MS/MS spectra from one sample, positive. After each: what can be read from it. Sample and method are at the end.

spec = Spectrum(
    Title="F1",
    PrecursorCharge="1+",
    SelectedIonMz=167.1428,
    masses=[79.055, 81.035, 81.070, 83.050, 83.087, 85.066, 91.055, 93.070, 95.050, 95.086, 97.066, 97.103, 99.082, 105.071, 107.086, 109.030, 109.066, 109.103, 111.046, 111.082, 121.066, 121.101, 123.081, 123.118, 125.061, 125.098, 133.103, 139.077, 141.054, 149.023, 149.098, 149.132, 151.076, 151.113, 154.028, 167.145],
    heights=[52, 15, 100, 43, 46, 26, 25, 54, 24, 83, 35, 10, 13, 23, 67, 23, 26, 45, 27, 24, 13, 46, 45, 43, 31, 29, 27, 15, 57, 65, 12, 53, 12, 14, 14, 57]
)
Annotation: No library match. Tentative formulas, best first: C11H19O+ (score 0.87, explains 50%). If C11H19O+: assigned ions: 149.132 C11H17+, 123.081 C8H11O+, 107.086 C8H11+, 105.071 C8H9+, 95.086 C7H11+, 93.070 C7H9+, 83.050 C5H7O+, 81.070 C6H9+, 81.035 C5H5O+, 79.055 C6H7+. Precursor loses H2O to 149.132, C4H8 to 111.082, C5H8 to 99.082. Eluted at 25 s.

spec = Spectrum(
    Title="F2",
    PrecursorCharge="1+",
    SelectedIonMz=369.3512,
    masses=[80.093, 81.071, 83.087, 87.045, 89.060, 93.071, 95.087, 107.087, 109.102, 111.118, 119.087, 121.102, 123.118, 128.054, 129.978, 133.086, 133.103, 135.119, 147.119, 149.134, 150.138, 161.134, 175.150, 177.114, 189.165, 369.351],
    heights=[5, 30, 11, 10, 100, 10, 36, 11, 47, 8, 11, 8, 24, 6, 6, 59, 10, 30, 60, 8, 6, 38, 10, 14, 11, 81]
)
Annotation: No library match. No confident formula. Low-mass fragments fit 119.087 C9H11+, 109.102 C8H13+, 89.060 C4H9O2+, 87.045 C4H7O2+. Eluted at 4 s.

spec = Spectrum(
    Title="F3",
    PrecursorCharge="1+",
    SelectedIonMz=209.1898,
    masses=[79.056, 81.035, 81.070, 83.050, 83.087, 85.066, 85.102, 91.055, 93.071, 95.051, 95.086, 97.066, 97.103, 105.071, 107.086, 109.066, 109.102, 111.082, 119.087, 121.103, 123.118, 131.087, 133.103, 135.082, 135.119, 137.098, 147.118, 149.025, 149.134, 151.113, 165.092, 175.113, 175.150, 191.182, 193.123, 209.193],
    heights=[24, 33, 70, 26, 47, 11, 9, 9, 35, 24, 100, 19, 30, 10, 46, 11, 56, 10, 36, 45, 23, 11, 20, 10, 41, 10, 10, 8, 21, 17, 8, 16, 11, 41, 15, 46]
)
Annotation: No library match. Tentative formulas, best first: C14H25O+ (score 0.88, explains 36%). If C14H25O+: fragment formulas: 147.118 C11H15+, 109.102 C8H13+, 109.066 C7H9O+, 107.086 C8H11+, 105.071 C8H9+, 97.066 C6H9O+, 95.086 C7H11+, 93.071 C7H9+, 91.055 C7H7+, 85.102 C6H13+, 85.066 C5H9O+, 81.070 C6H9+. Eluted at 12 s.

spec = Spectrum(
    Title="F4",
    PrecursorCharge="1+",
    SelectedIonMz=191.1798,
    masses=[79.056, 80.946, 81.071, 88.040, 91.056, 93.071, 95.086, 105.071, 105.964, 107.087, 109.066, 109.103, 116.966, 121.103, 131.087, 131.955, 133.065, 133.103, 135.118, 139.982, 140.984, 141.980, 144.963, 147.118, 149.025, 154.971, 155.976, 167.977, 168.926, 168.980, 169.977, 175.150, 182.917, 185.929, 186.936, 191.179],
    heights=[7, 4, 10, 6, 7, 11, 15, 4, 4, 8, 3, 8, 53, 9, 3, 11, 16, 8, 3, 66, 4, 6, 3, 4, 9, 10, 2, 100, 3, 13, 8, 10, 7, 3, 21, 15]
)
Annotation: Best ion formula, uncertain: C14H23+. The call may need more than this one scan. Some main peaks are unassigned, so the spectrum may be mixed. Eluted at 8 s.

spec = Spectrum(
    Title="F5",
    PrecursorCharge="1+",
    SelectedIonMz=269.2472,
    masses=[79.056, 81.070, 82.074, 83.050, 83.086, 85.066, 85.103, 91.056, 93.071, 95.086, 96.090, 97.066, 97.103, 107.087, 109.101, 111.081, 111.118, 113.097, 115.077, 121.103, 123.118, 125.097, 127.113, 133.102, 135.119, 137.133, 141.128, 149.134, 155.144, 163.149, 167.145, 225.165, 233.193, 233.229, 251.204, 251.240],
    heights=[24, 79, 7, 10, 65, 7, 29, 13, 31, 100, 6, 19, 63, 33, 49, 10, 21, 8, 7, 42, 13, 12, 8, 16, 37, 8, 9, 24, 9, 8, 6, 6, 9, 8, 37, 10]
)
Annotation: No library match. Tentative formulas, best first: C17H33O2+ (score 0.75, explains 36%). Top candidate: [M+H]+ of C17H32O2. If C17H33O2+: fragments: 155.144 C10H19O+, 141.128 C9H17O+, 137.133 C10H17+, 127.113 C8H15O+, 123.118 C9H15+, 113.097 C7H13O+, 111.081 C7H11O+, 109.101 C8H13+, 97.066 C6H9O+, 95.086 C7H11+, 85.066 C5H9O+, 83.086 C6H11+, 81.070 C6H9+. Eluted at 12 s.

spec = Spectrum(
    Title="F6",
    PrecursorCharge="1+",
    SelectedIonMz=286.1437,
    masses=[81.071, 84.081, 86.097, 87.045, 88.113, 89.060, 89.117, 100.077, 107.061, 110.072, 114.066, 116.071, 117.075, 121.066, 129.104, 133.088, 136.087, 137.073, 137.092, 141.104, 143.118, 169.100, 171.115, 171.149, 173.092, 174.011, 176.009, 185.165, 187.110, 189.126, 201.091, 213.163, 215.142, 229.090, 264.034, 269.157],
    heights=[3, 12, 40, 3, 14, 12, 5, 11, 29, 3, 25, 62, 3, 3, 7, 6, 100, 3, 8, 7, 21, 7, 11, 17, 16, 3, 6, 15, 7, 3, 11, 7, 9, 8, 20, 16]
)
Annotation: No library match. No confident formula. Low-mass fragments fit 136.087 C7H10N3+, 116.071 C5H10NO2+, 114.066 C4H8N3O+, 107.061 C6H7N2+, 89.060 C4H9O2+, 86.097 C5H12N+, 84.081 C5H10N+. Eluted at 34 s.

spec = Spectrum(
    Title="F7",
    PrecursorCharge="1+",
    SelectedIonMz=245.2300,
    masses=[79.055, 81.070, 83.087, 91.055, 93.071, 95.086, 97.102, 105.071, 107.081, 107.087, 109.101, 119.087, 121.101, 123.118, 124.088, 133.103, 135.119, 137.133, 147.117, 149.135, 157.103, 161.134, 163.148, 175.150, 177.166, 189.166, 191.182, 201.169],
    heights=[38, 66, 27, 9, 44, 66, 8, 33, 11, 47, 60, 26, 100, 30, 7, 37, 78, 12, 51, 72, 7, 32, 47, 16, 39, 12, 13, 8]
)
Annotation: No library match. No confident formula. Eluted at 13 s.

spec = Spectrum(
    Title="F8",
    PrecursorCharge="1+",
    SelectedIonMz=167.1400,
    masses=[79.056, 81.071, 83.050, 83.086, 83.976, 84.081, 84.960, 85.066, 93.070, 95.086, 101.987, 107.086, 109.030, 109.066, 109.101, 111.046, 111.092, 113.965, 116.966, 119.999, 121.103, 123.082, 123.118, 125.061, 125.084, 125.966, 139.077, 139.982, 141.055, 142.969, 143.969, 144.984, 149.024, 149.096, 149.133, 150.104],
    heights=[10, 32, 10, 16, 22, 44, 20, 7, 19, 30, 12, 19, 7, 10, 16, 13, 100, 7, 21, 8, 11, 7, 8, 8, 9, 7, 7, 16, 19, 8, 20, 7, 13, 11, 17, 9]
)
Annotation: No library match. No confident formula. Low-mass fragments fit 111.092 C6H11N2+, 109.101 C8H13+. Eluted at 8 s.

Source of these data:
Species: Homo sapiens
Mass spectrometer: Q Exactive
Preparation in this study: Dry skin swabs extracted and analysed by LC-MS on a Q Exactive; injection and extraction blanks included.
Time: 12 days since placement
Clinical group: post rupture
Material: skin swab, left hip (dry swab)
Dataset: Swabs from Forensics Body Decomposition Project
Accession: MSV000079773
